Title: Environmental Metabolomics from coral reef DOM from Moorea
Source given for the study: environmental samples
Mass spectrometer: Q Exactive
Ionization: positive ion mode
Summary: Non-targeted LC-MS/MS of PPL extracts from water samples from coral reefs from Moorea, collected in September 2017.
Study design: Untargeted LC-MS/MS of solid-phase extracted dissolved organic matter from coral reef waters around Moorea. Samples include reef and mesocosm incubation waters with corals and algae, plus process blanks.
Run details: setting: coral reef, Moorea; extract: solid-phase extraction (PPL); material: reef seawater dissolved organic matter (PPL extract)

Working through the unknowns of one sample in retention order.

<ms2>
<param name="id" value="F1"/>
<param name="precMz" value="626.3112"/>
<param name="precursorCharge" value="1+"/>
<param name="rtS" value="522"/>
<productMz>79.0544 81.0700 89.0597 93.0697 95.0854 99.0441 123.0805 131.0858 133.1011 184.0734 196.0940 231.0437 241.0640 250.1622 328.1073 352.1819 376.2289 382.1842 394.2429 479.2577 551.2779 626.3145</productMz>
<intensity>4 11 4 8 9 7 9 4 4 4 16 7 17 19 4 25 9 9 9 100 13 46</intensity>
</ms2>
Neutral losses: C2H5NO2 to 551.2779. Small ions: 123.0805 C8H11O+, 99.0441 C5H7O2+, 95.0854 C7H11+, 93.0697 C7H9+, 81.0700 C6H9+. Tentative formulas, best first: C30H48N3O9S+ (96% of fragment height). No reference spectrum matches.

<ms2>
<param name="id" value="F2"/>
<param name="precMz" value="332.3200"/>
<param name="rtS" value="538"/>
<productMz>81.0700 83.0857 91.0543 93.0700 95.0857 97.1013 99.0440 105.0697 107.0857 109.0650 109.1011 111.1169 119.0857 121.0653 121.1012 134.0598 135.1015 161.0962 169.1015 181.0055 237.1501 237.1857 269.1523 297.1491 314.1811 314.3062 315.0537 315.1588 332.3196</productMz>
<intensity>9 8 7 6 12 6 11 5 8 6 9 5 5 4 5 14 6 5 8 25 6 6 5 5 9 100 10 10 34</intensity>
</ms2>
Small ions: 121.1012 C9H13+, 119.0857 C9H11+, 109.1011 C8H13+, 109.0650 C7H9O+, 107.0857 C8H11+, 99.0440 C5H7O2+, 97.1013 C7H13+, 95.0857 C7H11+, 93.0700 C7H9+, 91.0543 C7H7+, 83.0857 C6H11+, 81.0700 C6H9+. Formula: undetermined. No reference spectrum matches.

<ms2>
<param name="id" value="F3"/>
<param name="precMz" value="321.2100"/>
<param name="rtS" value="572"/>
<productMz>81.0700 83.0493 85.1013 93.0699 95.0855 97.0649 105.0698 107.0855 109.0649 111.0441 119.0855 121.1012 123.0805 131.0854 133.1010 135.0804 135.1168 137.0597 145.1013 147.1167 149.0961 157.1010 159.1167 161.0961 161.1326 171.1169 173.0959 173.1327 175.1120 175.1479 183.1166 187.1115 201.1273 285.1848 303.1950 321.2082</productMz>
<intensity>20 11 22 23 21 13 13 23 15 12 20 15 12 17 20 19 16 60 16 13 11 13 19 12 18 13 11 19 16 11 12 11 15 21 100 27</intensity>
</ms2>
Small ions: 173.1327 C13H17+, 171.1169 C13H15+, 161.1326 C12H17+, 159.1167 C12H15+, 157.1010 C12H13+, 147.1167 C11H15+, 145.1013 C11H13+, 135.1168 C10H15+, 133.1010 C10H13+, 131.0854 C10H11+, 121.1012 C9H13+, 119.0855 C9H11+, 111.0441 C6H7O2+, 109.0649 C7H9O+, 107.0855 C8H11+, 105.0698 C8H9+, 97.0649 C6H9O+, 95.0855 C7H11+, 93.0699 C7H9+, 85.1013 C6H13+, 83.0493 C5H7O+, 81.0700 C6H9+. Formula: undetermined. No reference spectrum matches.

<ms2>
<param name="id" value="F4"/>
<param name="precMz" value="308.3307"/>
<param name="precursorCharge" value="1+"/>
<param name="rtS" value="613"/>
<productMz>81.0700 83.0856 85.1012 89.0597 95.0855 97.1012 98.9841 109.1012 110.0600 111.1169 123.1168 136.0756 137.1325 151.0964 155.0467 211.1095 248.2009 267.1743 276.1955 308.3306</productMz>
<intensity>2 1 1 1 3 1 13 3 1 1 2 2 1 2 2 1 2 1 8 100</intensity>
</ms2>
Small ions: 137.1325 C10H17+, 123.1168 C9H15+, 109.1012 C8H13+, 97.1012 C7H13+, 95.0855 C7H11+, 89.0597 C4H9O2+, 85.1012 C6H13+, 83.0856 C6H11+, 81.0700 C6H9+. Formula: undetermined. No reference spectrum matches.

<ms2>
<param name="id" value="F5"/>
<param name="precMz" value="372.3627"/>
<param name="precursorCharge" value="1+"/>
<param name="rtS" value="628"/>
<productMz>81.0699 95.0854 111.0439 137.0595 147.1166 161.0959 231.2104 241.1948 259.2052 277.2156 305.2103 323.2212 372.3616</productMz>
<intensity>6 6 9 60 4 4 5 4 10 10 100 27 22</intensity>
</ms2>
Small ions: 111.0439 C6H7O2+, 95.0854 C7H11+, 81.0699 C6H9+. Formula: undetermined. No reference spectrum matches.

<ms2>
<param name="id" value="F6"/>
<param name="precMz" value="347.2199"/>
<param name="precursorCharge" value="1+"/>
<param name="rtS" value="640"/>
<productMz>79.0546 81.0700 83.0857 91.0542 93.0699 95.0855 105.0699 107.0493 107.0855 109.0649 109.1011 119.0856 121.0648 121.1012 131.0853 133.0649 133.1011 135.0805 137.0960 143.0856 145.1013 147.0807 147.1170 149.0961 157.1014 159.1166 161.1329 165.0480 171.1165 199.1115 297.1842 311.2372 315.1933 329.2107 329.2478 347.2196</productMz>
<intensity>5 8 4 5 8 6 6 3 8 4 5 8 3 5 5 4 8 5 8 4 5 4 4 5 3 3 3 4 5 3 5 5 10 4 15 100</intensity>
<ann>"C6H7+" "C6H9+" "C6H11+" "C7H7+" "C7H9+" "C7H11+" "C8H9+" "C7H7O+" "C8H11+" "C7H9O+" "C8H13+" "C9H11+" "C8H9O+" "C9H13+" "C10H11+" "C9H9O+" "C10H13+" "C9H11O+" "C9H13O+" "C11H11+" "C11H13+" "C10H11O+" "C11H15+" "C10H13O+ loss of C9H19NaO3" "C12H13+ loss of C7H19NaO4" "C12H15+ loss of C7H17NaO4" "C12H17+ loss of C7H15NaO4" "" "C13H15+ loss of C6H17NaO4" "" "" "" "C18H28NaO3+ loss of CH4O" "" "" "precursor"</ann>
</ms2>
Best ion formula, uncertain: C19H32NaO4+. This ion alone may not settle the call.

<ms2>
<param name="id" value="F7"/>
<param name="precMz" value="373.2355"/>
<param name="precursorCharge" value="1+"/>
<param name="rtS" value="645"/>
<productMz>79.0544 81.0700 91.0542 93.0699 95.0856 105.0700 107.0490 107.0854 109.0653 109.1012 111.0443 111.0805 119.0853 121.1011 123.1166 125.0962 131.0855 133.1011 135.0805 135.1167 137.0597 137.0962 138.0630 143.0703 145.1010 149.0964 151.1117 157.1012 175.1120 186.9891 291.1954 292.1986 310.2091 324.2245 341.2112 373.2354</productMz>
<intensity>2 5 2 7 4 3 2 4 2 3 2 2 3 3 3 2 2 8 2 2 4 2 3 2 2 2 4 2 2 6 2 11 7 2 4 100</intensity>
<ann>"C6H7+" "C6H9+" "C7H7+" "C7H9+" "C7H11+" "C8H9+" "C7H7O+" "C8H11+" "C7H9O+" "C8H13+" "C6H7O2+" "C7H11O+" "C9H11+" "C9H13+" "C9H15+" "C8H13O+" "C10H11+" "C10H13+" "C9H11O+" "C10H15+" "C8H9O2+" "C9H13O+" "" "C7H11O3+" "C11H13+" "C10H13O+" "C10H15O+" "C12H13+" "C12H15O+ loss of C9H19NaO3" "" "C18H27O3+ loss of C3H7NaO" "" "" "" "" "precursor"</ann>
</ms2>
Composition C21H34NaO4+; not identified further. This ion alone may not settle the call.

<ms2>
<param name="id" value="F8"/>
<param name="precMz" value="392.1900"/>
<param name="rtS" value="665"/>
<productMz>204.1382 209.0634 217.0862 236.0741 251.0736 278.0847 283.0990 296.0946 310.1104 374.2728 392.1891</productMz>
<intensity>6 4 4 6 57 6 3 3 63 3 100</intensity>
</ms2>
Tentative formulas, best first: C21H30NO4S+ (89% of fragment height). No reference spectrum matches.

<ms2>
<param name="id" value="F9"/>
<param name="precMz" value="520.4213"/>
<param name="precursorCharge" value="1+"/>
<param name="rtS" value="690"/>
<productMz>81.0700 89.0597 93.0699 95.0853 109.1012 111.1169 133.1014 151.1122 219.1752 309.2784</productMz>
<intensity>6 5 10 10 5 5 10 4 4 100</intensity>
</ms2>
Best ion formula, uncertain: C28H58NO7+. This ion alone may not settle the call. Much of the strong signal is not assigned to this ion.

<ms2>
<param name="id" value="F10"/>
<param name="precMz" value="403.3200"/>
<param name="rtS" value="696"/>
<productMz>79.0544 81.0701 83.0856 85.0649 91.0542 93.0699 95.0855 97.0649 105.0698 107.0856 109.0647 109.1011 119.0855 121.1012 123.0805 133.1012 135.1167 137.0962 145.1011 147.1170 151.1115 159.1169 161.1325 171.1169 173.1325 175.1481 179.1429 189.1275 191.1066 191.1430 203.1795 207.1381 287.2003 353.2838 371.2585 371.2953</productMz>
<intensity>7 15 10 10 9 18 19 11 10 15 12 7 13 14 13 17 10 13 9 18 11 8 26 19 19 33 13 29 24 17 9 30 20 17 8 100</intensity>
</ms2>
Tentative formulas, best first: C26H43O3+ (100% of fragment height). Assuming C26H43O3+: main product ions: 371.2953 C25H39O2+, 353.2838 C25H37O+, 287.2003 C19H27O2+, 207.1381 C13H19O2+, 203.1795 C15H23+, 191.1430 C13H19O+, 191.1066 C12H15O2+, 189.1275 C13H17O+, 179.1429 C12H19O+, 175.1481 C13H19+, 173.1325 C13H17+, 171.1169 C13H15+, 161.1325 C12H17+, 159.1169 C12H15+, 151.1115 C10H15O+, 147.1170 C11H15+, 145.1011 C11H13+, 137.0962 C9H13O+, 135.1167 C10H15+, 133.1012 C10H13+, 123.0805 C8H11O+, 121.1012 C9H13+, 119.0855 C9H11+, 109.1011 C8H13+, 109.0647 C7H9O+, 107.0856 C8H11+, 105.0698 C8H9+, 97.0649 C6H9O+, 95.0855 C7H11+, 93.0699 C7H9+, 91.0542 C7H7+, 85.0649 C5H9O+, 83.0856 C6H11+, 81.0701 C6H9+, 79.0544 C6H7+. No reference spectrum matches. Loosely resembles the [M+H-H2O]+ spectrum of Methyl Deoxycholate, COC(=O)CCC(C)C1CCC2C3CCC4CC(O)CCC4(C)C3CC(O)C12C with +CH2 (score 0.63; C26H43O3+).

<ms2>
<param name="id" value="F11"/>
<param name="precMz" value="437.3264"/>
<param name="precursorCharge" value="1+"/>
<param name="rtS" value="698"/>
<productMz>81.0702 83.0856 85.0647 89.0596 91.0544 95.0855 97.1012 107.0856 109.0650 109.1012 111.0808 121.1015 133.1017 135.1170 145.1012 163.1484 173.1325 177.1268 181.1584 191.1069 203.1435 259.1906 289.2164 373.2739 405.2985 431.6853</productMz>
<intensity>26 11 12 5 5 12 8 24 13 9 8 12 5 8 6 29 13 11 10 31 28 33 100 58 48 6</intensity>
<ann>"C6H9+" "C6H11+" "C5H9O+" "" "C7H7+" "C7H11+" "C7H13+" "C8H11+" "C7H9O+" "C8H13+" "C7H11O+" "C9H13+" "C10H13+" "C10H15+" "C11H13+" "C12H19+" "C13H17+" "C12H17O+" "C12H21O+" "C12H15O2+" "C14H19O+" "C14H27O4+ loss of C12H18O" "C19H29O2+ loss of C7H16O3" "C24H37O3+ loss of C2H8O2" "" ""</ann>
</ms2>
C26H45O5+; most likely C26H44O5 as [M+H]+. No structure assigned.

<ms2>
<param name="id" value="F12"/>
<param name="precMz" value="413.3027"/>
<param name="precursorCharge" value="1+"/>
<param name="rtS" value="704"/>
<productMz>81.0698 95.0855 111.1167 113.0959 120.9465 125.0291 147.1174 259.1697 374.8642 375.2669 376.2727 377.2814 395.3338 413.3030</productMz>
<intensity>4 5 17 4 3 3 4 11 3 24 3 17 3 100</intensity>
<ann>"C6H9+" "C7H11+" "C8H15+" "C7H13O+" "" "" "C11H15+" "C17H23O2+ loss of C8H19NaO" "" "" "" "" "" "precursor"</ann>
</ms2>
Composition C25H42NaO3+; not identified further. This ion alone may not settle the call.

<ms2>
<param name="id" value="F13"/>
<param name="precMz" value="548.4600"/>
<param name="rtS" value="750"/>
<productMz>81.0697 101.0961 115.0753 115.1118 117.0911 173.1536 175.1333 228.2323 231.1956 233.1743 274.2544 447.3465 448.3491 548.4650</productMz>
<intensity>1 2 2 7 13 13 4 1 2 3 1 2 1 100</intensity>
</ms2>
Small ions: 173.1536 C10H21O2+, 117.0911 C6H13O2+, 115.1118 C7H15O+, 115.0753 C6H11O2+, 101.0961 C6H13O+, 81.0697 C6H9+. Formula: undetermined. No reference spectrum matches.
